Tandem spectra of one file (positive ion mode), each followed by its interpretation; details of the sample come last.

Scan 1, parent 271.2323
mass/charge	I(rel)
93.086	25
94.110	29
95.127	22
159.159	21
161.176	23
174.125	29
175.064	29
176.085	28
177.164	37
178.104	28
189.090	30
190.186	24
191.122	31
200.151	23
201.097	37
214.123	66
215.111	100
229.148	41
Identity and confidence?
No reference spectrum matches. No formula scored well. Observed at 3930 s.

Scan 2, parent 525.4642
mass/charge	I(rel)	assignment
93.070	6	C7H9+
95.085	4	C7H11+
107.086	5	C8H11+
109.101	5	C8H13+
119.085	4
121.101	4	C9H13+
159.117	6	C12H15+
173.132	7	C13H17+
175.148	6	C13H19+
185.132	4
187.148	6	C14H19+
189.163	5	C14H21+
199.148	7	C15H19+
213.163	12	C16H21+
227.179	4
241.195	6	C18H25+
269.226	100	C20H29+
525.464	36	C36H61O2+ precursor
Annotation?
Tentatively VAE 16:0, CCCCCCCCCCCCCCCC(=O)OCC=C(C)C=CC=C(C)C=CC1=C(C)CCCC1(C)C or a related isomer (C36H60O2, [M+H]+). Observed at 3930 s.
Chance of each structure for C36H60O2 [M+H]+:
- 0.60 VAE 16:0, CCCCCCCCCCCCCCCC(=O)OCC=C(C)C=CC=C(C)C=CC1=C(C)CCCC1(C)C
- 0.05 C=CC(C)=CC=CC(C)=CC=C1C(C)CC(OC(=O)CCCCCCCCCCCCCCC)CC1(C)C (in silico)
- 0.03 CC=C(C)C=CC=C(C)C=CC1=C(C)CCC(OC(=O)CCCCCCCCCCCCCCC)C1(C)C
- 0.32 not listed

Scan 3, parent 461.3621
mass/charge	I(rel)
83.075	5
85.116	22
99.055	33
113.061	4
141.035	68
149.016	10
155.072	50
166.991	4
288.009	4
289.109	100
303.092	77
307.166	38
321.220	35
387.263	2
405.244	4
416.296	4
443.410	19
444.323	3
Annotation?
Ion formula probably C29H49O4+. This scan alone may not settle the call. Some main peaks are unassigned, so the spectrum may be mixed. Observed at 4059 s.

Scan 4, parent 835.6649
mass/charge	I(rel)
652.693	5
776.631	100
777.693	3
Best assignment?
Likely the lipid SM 42:2;O2 (C47H93N2O6P, [M+Na]+). This scan alone may not settle the call. Observed at 3762 s.

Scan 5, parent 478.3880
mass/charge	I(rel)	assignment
95.086	22	C7H11+
97.065	29	C6H9O+
99.044	16	C5H7O2+
100.112	100	C6H14N+
109.101	18	C8H13+
123.081	23	C8H11O+
151.146	16
155.085	13	C12H11+
158.121	12
169.087	12	C9H13O3+
174.134	12
209.968	12
315.072	12
321.081	13
350.270	13	C21H36NO3+
350.908	13
363.341	16
382.292	12
Annotation?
Ion formula probably C29H52NO4+. Observed at 3977 s.

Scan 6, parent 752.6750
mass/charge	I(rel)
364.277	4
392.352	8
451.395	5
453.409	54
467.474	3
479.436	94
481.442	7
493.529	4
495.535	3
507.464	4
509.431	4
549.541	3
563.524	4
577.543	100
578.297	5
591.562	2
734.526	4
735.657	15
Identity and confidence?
Ion formula C46H90NO6+; adduct and structure open. This scan alone may not settle the call. Observed at 4060 s.

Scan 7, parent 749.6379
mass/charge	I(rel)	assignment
184.024	100	C7H6NO5+
184.972	14
364.255	22
365.264	14	C17H37N2O6+
385.231	7
386.282	8
465.363	4
606.688	6
608.625	9
625.642	9
626.669	25
651.618	9	C44H79N2O+ (loss of CH6O5)
686.738	3
689.573	6	C43H77O6+ (loss of C2H8N2)
693.436	3
704.711	5
731.647	24
732.729	5
What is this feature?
Ion formula probably C45H85N2O6+. Another ion of the same compound would help confirm this. Observed at 3888 s.

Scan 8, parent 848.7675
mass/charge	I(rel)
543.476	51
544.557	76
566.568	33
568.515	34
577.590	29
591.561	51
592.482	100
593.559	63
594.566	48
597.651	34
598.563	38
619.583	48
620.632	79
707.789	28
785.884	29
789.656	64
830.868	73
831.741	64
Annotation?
Ion formula probably C53H102NO6+. Observed at 4091 s.

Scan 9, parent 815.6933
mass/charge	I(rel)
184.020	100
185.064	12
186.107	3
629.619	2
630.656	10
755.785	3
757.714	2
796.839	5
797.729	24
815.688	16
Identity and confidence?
Ion formula probably C47H96N2O6P+. Another ion of the same compound would help confirm this. Observed at 3918 s.

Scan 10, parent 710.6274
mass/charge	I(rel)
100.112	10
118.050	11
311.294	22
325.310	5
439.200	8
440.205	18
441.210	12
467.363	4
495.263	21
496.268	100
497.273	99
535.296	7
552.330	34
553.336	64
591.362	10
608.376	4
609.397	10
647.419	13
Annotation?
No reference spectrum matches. No formula scored well. Fragments with one fitting formula: 118.050 C4H8NO3+, 100.112 C6H14N+. Observed at 3838 s.

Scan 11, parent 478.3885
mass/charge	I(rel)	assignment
95.086	51	C7H11+
97.065	35	C6H9O+
100.112	100
109.101	63	C8H13+
111.080	25	C7H11O+
111.117	19	C8H15+
115.076	23	C6H11O2+
123.081	25
123.116	40	C9H15+
125.095	19
137.132	29	C10H17+
149.022	26	C8H5O3+
151.149	18	C11H19+
290.153	18
370.899	18
409.912	20
419.251	64
460.339	24
Identity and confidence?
Ion formula probably C29H52NO4+. Observed at 3689 s.

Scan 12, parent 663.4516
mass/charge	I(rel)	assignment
383.140	12	C22H24O4P+
439.203	51	C26H32O4P+
495.266	100	C30H40O4P+
551.328	13	C34H48O4P+
What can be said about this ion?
Likely Tris(2,4-di-tert-butylphenyl)phosphate, CC(C)(C)c1ccc(OP(=O)(Oc2ccc(C(C)(C)C)cc2C(C)(C)C)Oc2ccc(C(C)(C)C)cc2C(C)(C)C)c(C(C)(C)C)c1 or a close isomer (C42H63O4P, [M+H]+). Likely class: Organic phosphoric acids and derivatives. Observed at 4084 s.
Chance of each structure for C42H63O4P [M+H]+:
- 0.43 Tris(2,4-di-tert-butylphenyl)phosphate, CC(C)(C)c1ccc(OP(=O)(Oc2ccc(C(C)(C)C)cc2C(C)(C)C)Oc2ccc(C(C)(C)C)cc2C(C)(C)C)c(C(C)(C)C)c1
- 0.03 tris(3,5-ditert-butylphenyl) phosphate, CC(C)(C)c1cc(OP(=O)(Oc2cc(C(C)(C)C)cc(C(C)(C)C)c2)Oc2cc(C(C)(C)C)cc(C(C)(C)C)c2)cc(C(C)(C)C)c1
- 0.54 not listed

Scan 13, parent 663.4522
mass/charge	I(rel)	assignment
383.141	11	C22H24O4P+
439.203	50	C26H32O4P+
495.266	100	C30H40O4P+
551.328	13	C34H48O4P+
Best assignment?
Likely Tris(2,4-di-tert-butylphenyl)phosphate, CC(C)(C)c1ccc(OP(=O)(Oc2ccc(C(C)(C)C)cc2C(C)(C)C)Oc2ccc(C(C)(C)C)cc2C(C)(C)C)c(C(C)(C)C)c1 or a close isomer (C42H63O4P, [M+H]+). Observed at 4010 s.
Chance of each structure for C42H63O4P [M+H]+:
- 0.43 Tris(2,4-di-tert-butylphenyl)phosphate, CC(C)(C)c1ccc(OP(=O)(Oc2ccc(C(C)(C)C)cc2C(C)(C)C)Oc2ccc(C(C)(C)C)cc2C(C)(C)C)c(C(C)(C)C)c1
- 0.03 tris(3,5-ditert-butylphenyl) phosphate, CC(C)(C)c1cc(OP(=O)(Oc2cc(C(C)(C)C)cc(C(C)(C)C)c2)Oc2cc(C(C)(C)C)cc(C(C)(C)C)c2)cc(C(C)(C)C)c1
- 0.54 not listed

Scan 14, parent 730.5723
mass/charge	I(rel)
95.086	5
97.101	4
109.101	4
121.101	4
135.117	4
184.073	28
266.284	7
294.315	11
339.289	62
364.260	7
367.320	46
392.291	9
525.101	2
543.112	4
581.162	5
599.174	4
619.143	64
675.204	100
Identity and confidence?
Ion formula C41H81NO7P+; adduct and structure open. Some main peaks are unassigned, so the spectrum may be mixed. Observed at 3716 s.

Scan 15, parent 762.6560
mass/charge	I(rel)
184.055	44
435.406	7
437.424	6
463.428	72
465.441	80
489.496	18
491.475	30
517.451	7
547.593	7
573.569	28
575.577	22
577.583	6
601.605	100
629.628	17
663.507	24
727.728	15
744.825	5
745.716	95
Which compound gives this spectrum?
Ion formula C47H88NO6+; adduct and structure open. This scan alone may not settle the call. Some main peaks are unassigned, so the spectrum may be mixed. Observed at 3963 s.

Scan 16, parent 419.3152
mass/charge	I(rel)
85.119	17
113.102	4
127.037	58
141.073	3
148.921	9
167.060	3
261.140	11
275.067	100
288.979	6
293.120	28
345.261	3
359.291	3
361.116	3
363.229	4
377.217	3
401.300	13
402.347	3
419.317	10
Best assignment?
Ion formula C26H43O4+; adduct and structure open. This scan alone may not settle the call. Some main peaks are unassigned, so the spectrum may be mixed. Observed at 3907 s.

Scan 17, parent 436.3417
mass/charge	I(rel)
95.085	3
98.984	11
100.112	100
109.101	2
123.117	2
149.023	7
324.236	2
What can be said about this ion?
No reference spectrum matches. Ranked ion formulas (unconfirmed): C26H46NO4+ (score 0.77, explains 74%). The first would be C26H45NO4 as [M+H]+. If C26H46NO4+: fragments: 149.023 C8H5O3+, 100.112 C6H14N+. Observed at 3898 s.

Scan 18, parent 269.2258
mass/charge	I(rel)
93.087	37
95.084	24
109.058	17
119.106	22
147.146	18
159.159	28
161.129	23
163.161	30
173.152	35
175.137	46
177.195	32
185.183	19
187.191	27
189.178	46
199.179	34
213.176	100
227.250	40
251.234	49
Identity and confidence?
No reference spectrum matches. No formula scored well. Observed at 4052 s.

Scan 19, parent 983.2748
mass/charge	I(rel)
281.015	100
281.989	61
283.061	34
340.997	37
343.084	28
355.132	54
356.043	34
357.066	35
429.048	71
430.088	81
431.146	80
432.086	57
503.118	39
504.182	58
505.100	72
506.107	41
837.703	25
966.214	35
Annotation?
Reads as siloxane background ion. This scan alone may not settle the call. Observed at 4016 s.

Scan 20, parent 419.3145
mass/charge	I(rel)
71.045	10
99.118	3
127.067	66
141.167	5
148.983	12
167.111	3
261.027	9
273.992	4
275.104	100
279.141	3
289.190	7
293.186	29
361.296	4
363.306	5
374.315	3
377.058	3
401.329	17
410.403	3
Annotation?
Ion formula C26H43O4+; adduct and structure open. This scan alone may not settle the call. Some main peaks are unassigned, so the spectrum may be mixed. Observed at 3683 s.

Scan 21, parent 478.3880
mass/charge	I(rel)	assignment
97.065	35	C6H9O+
100.112	100	C6H14N+
109.102	28	C8H13+
113.060	35	C6H9O2+
123.080	27	C8H11O+
149.023	41	C8H5O3+
183.187	19
207.756	18
260.038	27
267.321	16
271.199	18
355.177	18
382.188	18
415.421	17
418.439	23
419.259	24
438.292	19
460.468	20
What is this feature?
Ion formula probably C29H52NO4+. Observed at 3826 s.

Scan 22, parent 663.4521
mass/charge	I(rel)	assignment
383.141	13	C22H24O4P+
439.203	54	C26H32O4P+
495.266	100	C30H40O4P+
551.328	12	C34H48O4P+
Which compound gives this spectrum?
Likely Tris(2,4-di-tert-butylphenyl)phosphate, CC(C)(C)c1ccc(OP(=O)(Oc2ccc(C(C)(C)C)cc2C(C)(C)C)Oc2ccc(C(C)(C)C)cc2C(C)(C)C)c(C(C)(C)C)c1 or a close isomer (C42H63O4P, [M+H]+). Observed at 3820 s.
Chance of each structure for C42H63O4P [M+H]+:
- 0.43 Tris(2,4-di-tert-butylphenyl)phosphate, CC(C)(C)c1ccc(OP(=O)(Oc2ccc(C(C)(C)C)cc2C(C)(C)C)Oc2ccc(C(C)(C)C)cc2C(C)(C)C)c(C(C)(C)C)c1
- 0.03 tris(3,5-ditert-butylphenyl) phosphate, CC(C)(C)c1cc(OP(=O)(Oc2cc(C(C)(C)C)cc(C(C)(C)C)c2)Oc2cc(C(C)(C)C)cc(C(C)(C)C)c2)cc(C(C)(C)C)c1
- 0.54 not listed

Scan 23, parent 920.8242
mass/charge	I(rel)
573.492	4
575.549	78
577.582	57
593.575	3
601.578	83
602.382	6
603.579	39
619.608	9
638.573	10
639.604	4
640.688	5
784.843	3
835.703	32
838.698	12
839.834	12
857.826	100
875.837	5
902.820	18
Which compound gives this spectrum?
Ion formula probably C57H110NO7+. Observed at 3982 s.

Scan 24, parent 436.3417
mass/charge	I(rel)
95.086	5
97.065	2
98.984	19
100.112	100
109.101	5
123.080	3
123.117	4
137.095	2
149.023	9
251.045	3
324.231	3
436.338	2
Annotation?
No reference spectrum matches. Ranked ion formulas (unconfirmed): C26H46NO4+ (score 0.73, explains 58%). The first would be C26H45NO4 as [M+H]+. If C26H46NO4+: fragment formulas: 149.023 C8H5O3+, 109.101 C8H13+, 100.112 C6H14N+, 95.086 C7H11+. Observed at 3688 s.

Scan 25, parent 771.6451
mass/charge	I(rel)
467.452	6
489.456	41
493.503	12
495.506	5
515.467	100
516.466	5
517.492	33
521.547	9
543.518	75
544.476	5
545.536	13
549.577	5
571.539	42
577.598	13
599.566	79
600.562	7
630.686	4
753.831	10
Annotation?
Ion formula C47H88NaO6+; adduct and structure open. This scan alone may not settle the call. Observed at 4090 s.

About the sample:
Organism or sample type: Mus musculus
Mass spectrometer: LTQ Orbitrap Velos Pro
Preparation in this study: Lung homogenized in ammonium bicarbonate; MPLEx chloroform/methanol extraction, lipid (organic) phase analysed by LC-MS/MS on LTQ Orbitrap Velos Pro, positive mode.
Study design: Lipidomics of mouse lung after infection with wild-type or mutant H7N9 influenza virus, compared with mock inoculation. Lungs were collected at 1, 2, 4 and 7 days after infection with about 5 biological replicates per group.
Sample metadata: time: 1 days; method: lipidomics LC-MS/MS positive mode, LTQ Orbitrap Velos Pro; material: lung
Project: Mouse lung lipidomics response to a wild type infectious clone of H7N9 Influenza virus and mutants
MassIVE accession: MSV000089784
